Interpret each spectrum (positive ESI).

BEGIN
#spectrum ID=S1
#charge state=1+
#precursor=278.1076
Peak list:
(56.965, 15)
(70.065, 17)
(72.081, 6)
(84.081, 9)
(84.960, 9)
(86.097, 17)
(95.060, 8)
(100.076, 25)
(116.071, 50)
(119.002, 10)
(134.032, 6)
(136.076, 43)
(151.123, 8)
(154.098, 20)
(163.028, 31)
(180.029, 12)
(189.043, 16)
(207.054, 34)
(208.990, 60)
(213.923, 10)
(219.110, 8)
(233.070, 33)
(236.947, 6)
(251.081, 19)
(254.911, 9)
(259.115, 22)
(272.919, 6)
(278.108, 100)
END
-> Low-mass fragments fit 151.123 C9H15N2+, 116.071 C5H10NO2+, 100.076 C5H10NO+, 95.060 C5H7N2+, 86.097 C5H12N+, 84.081 C5H10N+, 72.081 C4H10N+, 70.065 C4H8N+. Formula: undetermined. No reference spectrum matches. Retention time: 0.9 min.

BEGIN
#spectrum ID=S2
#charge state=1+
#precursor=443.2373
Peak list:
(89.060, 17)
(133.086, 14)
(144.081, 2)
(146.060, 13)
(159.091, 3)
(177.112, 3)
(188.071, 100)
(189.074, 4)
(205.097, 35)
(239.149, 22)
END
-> Low-mass fragments fit 89.060 C4H9O2+. Candidate ion formulas, none certain: C21H35N2O8+ (score 0.46, explains 92%). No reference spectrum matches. Retention time: 0.7 min.

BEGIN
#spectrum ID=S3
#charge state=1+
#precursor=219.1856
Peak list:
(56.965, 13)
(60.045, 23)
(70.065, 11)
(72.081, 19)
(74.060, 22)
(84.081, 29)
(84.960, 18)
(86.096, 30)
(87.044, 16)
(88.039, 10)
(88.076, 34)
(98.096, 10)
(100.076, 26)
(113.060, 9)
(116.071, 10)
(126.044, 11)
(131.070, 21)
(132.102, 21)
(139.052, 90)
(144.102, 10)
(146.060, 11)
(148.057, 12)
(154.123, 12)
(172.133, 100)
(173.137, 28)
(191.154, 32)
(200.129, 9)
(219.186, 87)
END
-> Losses from the precursor: C2H4 to 191.154. Low-mass fragments fit 98.096 C6H12N+, 86.096 C5H12N+, 84.081 C5H10N+, 72.081 C4H10N+, 70.065 C4H8N+. Formula: undetermined. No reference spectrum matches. Retention time: 0.8 min.

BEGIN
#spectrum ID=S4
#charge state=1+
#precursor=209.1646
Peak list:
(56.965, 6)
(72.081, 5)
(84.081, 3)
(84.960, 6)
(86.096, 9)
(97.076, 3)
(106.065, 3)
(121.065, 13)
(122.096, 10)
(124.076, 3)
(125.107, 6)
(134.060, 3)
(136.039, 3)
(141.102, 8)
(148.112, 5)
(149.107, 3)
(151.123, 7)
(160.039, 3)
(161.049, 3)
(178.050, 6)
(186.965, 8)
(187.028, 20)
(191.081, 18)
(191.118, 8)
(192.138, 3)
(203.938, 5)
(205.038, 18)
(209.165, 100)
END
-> Best ion formula, uncertain: C12H21N2O+. A better scan would help confirm this. Retention time: 0.8 min.

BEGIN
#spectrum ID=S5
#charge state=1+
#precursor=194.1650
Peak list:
(56.965, 1)
(58.066, 1) <C3H8N+ (C8H12N2 lost)>
(70.065, 5) <C4H8N+ (C7H12N2 lost)>
(84.081, 3) <C5H10N+ (C6H10N2 lost)>
(84.960, 2)
(85.076, 20) <C4H9N2+ (C7H11N lost)>
(86.097, 1) <C5H12N+ (C6H8N2 lost)>
(89.060, 16)
(98.060, 1)
(107.070, 1)
(109.076, 1)
(109.959, 1)
(110.096, 14) <C7H12N+ (C4H8N2 lost)>
(111.092, 1) <C6H11N2+ (C5H9N lost)>
(120.044, 1)
(122.060, 2)
(123.055, 1)
(133.086, 4)
(135.044, 1)
(137.107, 1)
(149.012, 1)
(151.097, 1)
(177.102, 1)
(177.138, 1)
(178.122, 1)
(191.941, 1)
(192.149, 2)
(194.165, 100) <C11H20N3+ precursor>
END
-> Best ion formula, uncertain: C11H20N3+. Confidence 0.69. Retention time: 0.8 min.

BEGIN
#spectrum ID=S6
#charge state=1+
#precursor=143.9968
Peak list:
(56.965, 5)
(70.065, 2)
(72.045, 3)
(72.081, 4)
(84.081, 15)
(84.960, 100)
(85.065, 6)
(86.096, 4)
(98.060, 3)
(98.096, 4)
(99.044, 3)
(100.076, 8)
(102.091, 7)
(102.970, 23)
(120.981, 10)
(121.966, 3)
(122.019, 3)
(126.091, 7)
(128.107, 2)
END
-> Reads as inorganic or metal-containing ion. Confidence 0.80. Retention time: 0.8 min.

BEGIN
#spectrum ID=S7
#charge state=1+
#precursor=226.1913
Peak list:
(69.070, 2)
(72.081, 7) <C4H10N+ (C8H14N2O lost)>
(86.096, 43) <C5H12N+ (C7H12N2O lost)>
(95.060, 2)
(97.076, 2)
(100.076, 3) <C5H10NO+ (C7H14N2 lost)>
(139.052, 8)
(141.102, 69) <C7H13N2O+ (C5H11N lost)>
(142.106, 2)
(155.118, 12) <C8H15N2O+ (C4H9N lost)>
(184.969, 2)
(226.192, 100) <C12H24N3O+ precursor>
END
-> Best ion formula, uncertain: C12H24N3O+. Confidence 0.66. Retention time: 0.9 min.

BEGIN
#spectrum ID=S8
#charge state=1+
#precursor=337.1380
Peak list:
(70.065, 4)
(72.081, 4)
(100.076, 6) <C5H10NO+>
(120.081, 4)
(133.017, 12)
(146.060, 4) <C9H8NO+ (C7H13NO5 lost)>
(151.028, 5)
(177.043, 27)
(188.070, 11) <C11H10NO2+ (C5H11NO4 lost)>
(195.054, 5)
(203.059, 8)
(221.069, 22)
(229.097, 8) <C13H13N2O2+ (C3H8O4 lost)>
(233.069, 4)
(238.191, 5)
(247.085, 12)
(249.087, 8) <C12H13N2O4+ (C4H8O2 lost)>
(250.095, 10)
(255.074, 23) <C11H13NO6+•>
(265.095, 5)
(290.896, 7)
(291.075, 100) <C14H13NO6+•>
(292.077, 7)
(301.117, 6) <C16H17N2O4+ (2 H2O lost)>
(302.100, 5)
(308.907, 5)
(319.129, 6) <C16H19N2O5+ (H2O lost)>
(337.139, 17) <C16H21N2O6+ precursor>
END
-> Ion C16H21N2O6+, likely [M+H]+ of C16H20N2O6; structure open. A better scan would help confirm this. Confidence 0.87. Retention time: 0.9 min.

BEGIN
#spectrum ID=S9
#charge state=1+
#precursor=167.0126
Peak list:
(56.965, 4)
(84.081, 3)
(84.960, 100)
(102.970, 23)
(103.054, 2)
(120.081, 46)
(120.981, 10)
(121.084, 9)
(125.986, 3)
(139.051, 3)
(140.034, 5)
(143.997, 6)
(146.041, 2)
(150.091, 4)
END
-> Reads as calcium adduct ion (CaC5H7N2O2+). Confidence 0.86. Retention time: 0.7 min.

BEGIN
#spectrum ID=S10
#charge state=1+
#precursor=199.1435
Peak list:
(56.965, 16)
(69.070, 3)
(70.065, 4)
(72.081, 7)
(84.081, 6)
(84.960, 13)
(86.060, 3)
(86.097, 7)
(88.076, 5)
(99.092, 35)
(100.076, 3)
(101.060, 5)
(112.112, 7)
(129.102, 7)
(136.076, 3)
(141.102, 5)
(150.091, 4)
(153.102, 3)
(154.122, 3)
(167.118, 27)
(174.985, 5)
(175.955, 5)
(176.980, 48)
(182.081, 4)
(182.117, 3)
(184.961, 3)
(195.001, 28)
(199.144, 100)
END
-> Best ion formula, uncertain: C10H19N2O2+. Retention time: 0.8 min.

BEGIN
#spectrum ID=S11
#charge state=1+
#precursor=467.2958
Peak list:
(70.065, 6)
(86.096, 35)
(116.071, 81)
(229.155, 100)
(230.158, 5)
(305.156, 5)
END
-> Low-mass fragments fit 116.071 C5H10NO2+, 86.096 C5H12N+, 70.065 C4H8N+. Formula: undetermined. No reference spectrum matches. Retention time: 0.8 min.

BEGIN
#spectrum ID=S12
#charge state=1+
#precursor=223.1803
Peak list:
(56.965, 4)
(69.070, 4) <C5H9+ (C8H14N2O lost)>
(70.065, 3) <C4H8N+ (C9H15NO lost)>
(72.081, 7) <C4H10N+ (C9H13NO lost)>
(84.081, 3) <C5H10N+ (C8H13NO lost)>
(86.097, 37) <C5H12N+ (C8H11NO lost)>
(87.100, 3)
(97.076, 5) <C5H9N2+ (C8H14O lost)>
(99.044, 3)
(100.076, 3) <C5H10NO+ (C8H13N lost)>
(111.092, 13) <C6H11N2+ (C7H12O lost)>
(114.091, 10) <C6H12NO+ (C7H11N lost)>
(120.081, 21) <C8H10N+ (C5H13NO lost)>
(128.107, 4) <C7H14NO+ (C6H9N lost)>
(137.107, 5) <C8H13N2+ (C5H10O lost)>
(150.115, 7) <C9H14N2+•>
(151.123, 14) <C9H15N2+ (C4H8O lost)>
(153.102, 7) <C8H13N2O+ (C5H10 lost)>
(155.118, 7) <C8H15N2O+ (C5H8 lost)>
(162.127, 3) <C11H16N+ (C2H7NO lost)>
(166.086, 9)
(176.980, 9)
(177.102, 4)
(179.118, 5) <C10H15N2O+ (C3H8 lost)>
(195.001, 5)
(199.997, 9)
(207.113, 15)
(223.179, 100) <C13H23N2O+ precursor>
END
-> Best ion formula, uncertain: C13H23N2O+. May be an in-source fragment. Confidence 0.72. Retention time: 0.9 min.

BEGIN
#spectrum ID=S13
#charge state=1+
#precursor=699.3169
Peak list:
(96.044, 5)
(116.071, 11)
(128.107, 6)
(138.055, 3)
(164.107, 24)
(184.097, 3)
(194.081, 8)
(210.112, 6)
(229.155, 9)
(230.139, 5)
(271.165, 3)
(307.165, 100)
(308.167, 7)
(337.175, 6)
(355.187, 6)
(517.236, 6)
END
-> Low-mass fragments fit 164.107 C10H14NO+, 128.107 C7H14NO+, 116.071 C5H10NO2+. Candidate ion formulas, none certain: C29H51N2O17+ (score 0.50, explains 95%). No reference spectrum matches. Retention time: 0.9 min.

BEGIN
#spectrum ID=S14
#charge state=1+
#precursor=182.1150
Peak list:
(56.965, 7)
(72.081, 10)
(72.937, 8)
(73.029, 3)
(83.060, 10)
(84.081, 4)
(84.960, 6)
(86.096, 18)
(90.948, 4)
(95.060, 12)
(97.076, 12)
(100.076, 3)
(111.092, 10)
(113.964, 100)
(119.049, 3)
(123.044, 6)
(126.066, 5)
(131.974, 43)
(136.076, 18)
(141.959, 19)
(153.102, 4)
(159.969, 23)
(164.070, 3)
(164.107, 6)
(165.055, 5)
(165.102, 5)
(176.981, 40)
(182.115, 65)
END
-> The ion is C8H17NNaO2+. Another ion of the same compound would help confirm this. Much of the strong signal is not assigned to this ion. Retention time: 0.8 min.

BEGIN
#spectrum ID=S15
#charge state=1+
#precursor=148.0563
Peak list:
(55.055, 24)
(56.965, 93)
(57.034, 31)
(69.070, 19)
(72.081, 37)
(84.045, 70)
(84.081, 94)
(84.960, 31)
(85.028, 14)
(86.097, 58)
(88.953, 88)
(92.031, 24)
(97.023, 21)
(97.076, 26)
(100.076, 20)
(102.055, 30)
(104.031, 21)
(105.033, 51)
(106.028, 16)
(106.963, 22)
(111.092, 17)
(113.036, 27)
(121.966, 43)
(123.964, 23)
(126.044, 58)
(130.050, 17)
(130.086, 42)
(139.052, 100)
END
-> Low-mass fragments fit 69.070 C5H9+, 57.034 C3H5O+, 55.055 C4H7+. Formula: undetermined. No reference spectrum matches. Retention time: 0.7 min.

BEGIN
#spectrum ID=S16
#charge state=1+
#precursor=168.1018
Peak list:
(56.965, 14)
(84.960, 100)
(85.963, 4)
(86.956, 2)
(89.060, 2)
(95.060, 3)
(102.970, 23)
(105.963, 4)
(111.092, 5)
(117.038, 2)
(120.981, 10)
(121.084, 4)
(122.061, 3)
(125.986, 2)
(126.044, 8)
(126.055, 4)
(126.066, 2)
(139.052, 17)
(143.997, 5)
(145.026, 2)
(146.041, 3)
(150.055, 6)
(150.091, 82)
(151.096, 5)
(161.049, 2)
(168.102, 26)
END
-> The ion is C9H14NO2+. A better scan would help confirm this. Much of the strong signal is not assigned to this ion. Retention time: 0.8 min.

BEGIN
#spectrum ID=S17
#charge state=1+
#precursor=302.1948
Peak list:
(62.060, 9) <C2H8NO+>
(70.065, 6) <C4H8N+>
(72.081, 8) <C4H10N+>
(81.070, 7) <C6H9+>
(84.081, 10) <C5H10N+>
(85.028, 4)
(86.097, 19) <C5H12N+>
(89.060, 3)
(95.085, 2)
(98.060, 2)
(100.076, 3)
(102.091, 100) <C5H12NO+>
(110.071, 2)
(114.091, 2)
(116.070, 3)
(123.117, 28) <C9H15+ (C6H13NO5 lost)>
(126.091, 7) <C7H12NO+ (C8H16O4 lost)>
(128.107, 7) <C7H14NO+ (C8H14O4 lost)>
(169.097, 2)
(185.165, 7)
(193.017, 2)
(230.070, 7)
(233.092, 6)
(240.153, 2)
(243.135, 2)
(248.080, 2)
(285.180, 7)
(302.195, 61) <C15H28NO5+ precursor>
END
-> Best ion formula, uncertain: C15H28NO5+. Confidence 0.74. Retention time: 0.9 min.
Ranked candidates for C15H27NO5 [M+H]+: CC1(C)CC(OC(=O)CCC(=O)O)CC(C)(C)N1CCO: 0.17 | CCON1C(C)(C)CC(OC(=O)CCC(=O)O)CC1(C)C: 0.05 | something else: 0.78

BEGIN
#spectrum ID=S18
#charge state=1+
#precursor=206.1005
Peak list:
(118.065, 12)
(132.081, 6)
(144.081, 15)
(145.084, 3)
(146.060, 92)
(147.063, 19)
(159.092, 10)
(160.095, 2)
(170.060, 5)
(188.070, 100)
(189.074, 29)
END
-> [M+H]+ of C11H12N2O2, probably Tryptophan, NC(Cc1c[nH]c2ccccc12)C(=O)O. The selected precursor is its M+1 isotope peak. Confidence 0.78. Retention time: 0.9 min.

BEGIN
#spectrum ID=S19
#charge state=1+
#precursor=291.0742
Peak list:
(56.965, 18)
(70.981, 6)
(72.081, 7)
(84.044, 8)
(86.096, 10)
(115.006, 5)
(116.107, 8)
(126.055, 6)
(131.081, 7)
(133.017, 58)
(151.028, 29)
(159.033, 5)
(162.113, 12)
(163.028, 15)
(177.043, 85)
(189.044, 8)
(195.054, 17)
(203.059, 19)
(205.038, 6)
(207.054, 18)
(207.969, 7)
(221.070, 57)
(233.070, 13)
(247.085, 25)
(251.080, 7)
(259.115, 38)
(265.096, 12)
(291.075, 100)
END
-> Reads as calcium adduct ion (CaC10H19O7+). Confidence 0.53. Retention time: 0.9 min.

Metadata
Organism or sample type: Homo sapiens
MS platform: Q Exactive
Study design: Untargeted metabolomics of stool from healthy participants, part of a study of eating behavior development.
Method: C18 RP-UHPLC, Q Exactive, positive mode
Extract: ethanol-water (9:1)
Clinical group: healthy
Material: stool
Data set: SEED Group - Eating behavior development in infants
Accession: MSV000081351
